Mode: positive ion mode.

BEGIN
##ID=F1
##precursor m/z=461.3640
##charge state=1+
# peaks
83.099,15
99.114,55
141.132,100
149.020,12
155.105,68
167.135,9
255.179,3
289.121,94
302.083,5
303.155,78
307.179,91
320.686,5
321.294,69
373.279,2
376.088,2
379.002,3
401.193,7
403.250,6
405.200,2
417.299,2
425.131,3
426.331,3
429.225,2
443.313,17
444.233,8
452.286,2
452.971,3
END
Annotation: Ion formula C29H49O4+; adduct and structure open. A better scan would help confirm this. Some main peaks are unassigned, so the spectrum may be mixed. Retention time: 936 s.

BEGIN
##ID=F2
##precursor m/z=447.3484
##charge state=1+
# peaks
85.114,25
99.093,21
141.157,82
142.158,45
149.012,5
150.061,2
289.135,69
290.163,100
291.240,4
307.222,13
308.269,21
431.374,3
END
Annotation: Ion formula probably C28H47O4+. A better scan would help confirm this. Some main peaks are unassigned, so the spectrum may be mixed. Retention time: 939 s.

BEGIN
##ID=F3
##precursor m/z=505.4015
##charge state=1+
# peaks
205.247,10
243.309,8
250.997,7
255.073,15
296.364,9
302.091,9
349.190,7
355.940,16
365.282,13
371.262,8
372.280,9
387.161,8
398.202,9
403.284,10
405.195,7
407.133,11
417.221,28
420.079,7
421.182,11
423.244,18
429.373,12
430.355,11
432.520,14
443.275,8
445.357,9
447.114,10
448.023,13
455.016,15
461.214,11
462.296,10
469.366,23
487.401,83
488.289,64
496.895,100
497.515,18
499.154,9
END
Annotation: Ion formula probably C30H53N2O4+. A better scan would help confirm this. Retention time: 939 s.

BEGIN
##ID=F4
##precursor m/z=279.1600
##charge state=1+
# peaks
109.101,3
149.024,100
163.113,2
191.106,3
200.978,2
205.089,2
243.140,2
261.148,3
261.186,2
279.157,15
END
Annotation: [M+H]+ of C16H22O4; a weak lead is Dibutyl phthalate, CCCCOC(=O)c1ccccc1C(=O)OCCCC or something close to it. Confidence 0.51. Retention time: 940 s.
Peak formulas, by exact mass: 149.024 = C8H5O3+; 279.157 = precursor
Chance of each structure for C16H22O4 [M+H]+: 51% Dibutyl phthalate, CCCCOC(=O)c1ccccc1C(=O)OCCCC; 7% Diisobutyl phthalate, CC(C)COC(=O)c1ccccc1C(=O)OCC(C)C; 5% MEHP, CCCCC(CC)COC(=O)c1ccccc1C(=O)O; 37% other

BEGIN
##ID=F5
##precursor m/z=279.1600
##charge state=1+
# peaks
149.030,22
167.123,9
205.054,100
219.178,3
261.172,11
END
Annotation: Ion formula C16H23O4+; adduct and structure open. A better scan would help confirm this. Some main peaks are unassigned, so the spectrum may be mixed. Retention time: 941 s.

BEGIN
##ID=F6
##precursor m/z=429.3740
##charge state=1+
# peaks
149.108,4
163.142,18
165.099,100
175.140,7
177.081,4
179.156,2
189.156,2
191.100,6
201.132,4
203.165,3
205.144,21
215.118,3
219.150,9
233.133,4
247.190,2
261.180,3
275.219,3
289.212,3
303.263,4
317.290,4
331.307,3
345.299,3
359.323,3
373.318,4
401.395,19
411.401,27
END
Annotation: Ion formula probably C29H49O2+. A better scan would help confirm this. Some main peaks are unassigned, so the spectrum may be mixed. Retention time: 943 s.

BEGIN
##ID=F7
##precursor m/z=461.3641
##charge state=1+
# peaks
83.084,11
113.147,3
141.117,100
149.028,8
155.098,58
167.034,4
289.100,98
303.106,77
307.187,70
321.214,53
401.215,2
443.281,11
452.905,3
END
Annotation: Ion formula C29H49O4+; adduct and structure open. A better scan would help confirm this. Some main peaks are unassigned, so the spectrum may be mixed. Retention time: 946 s.

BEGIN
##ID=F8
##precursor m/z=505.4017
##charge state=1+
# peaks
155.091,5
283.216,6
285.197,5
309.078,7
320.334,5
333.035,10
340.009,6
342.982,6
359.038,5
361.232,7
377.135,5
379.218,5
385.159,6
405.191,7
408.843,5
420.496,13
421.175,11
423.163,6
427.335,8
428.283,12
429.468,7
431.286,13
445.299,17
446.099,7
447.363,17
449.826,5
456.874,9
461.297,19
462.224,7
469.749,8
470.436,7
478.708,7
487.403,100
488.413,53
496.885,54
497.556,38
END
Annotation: Ion formula probably C30H53N2O4+. A better scan would help confirm this. Some main peaks are unassigned, so the spectrum may be mixed. Retention time: 952 s.

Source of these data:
MS platform: LTQ Velos ETD
This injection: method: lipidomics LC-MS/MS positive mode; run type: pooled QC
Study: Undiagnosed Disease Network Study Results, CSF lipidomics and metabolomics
Keywords: metabolomics, lipidomics, rare disease, undiagnosed diseases, cerebrospinal fluid
